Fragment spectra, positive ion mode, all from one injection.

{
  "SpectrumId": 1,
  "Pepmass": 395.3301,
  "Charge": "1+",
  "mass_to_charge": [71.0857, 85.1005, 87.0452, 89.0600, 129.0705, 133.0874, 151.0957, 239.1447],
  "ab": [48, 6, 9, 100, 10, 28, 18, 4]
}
By mass alone: 129.0705 C10H9+, 89.0600 C4H9O2+, 85.1005 C6H13+, 71.0857 C5H11+. RT = 682 s

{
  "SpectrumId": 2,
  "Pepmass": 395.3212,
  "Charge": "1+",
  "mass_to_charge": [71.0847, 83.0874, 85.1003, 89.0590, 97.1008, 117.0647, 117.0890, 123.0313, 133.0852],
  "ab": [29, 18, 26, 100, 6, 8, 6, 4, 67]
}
By mass alone: 117.0647 C4H9N2O2+, 97.1008 C7H13+, 89.0590 C4H9O2+, 85.1003 C6H13+, 71.0847 C5H11+. RT = 707 s

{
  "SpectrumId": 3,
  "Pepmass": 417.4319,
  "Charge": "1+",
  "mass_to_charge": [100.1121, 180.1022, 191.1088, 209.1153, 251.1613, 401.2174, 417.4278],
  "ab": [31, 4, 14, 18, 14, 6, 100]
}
Best ion formula, uncertain: C29H54N+. The selected precursor is its M+1 isotope peak. RT = 726 s

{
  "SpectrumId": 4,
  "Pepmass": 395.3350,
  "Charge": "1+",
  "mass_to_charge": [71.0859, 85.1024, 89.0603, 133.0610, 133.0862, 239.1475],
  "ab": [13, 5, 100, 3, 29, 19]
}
By mass alone: 133.0862 C6H13O3+, 89.0603 C4H9O2+, 71.0859 C5H11+. RT = 728 s

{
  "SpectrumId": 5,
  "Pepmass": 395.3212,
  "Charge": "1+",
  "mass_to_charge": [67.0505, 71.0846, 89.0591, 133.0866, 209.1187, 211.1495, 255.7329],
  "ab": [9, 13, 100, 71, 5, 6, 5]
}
By mass alone: 133.0866 C6H13O3+, 89.0591 C4H9O2+, 71.0846 C5H11+. RT = 768 s

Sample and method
MS platform: 6560 Q-TOF LC/MS
Study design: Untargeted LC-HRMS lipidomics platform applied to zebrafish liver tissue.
This injection: run type: pooled QC
Project: Lipidomics of zebrafish liver tissues
Accession: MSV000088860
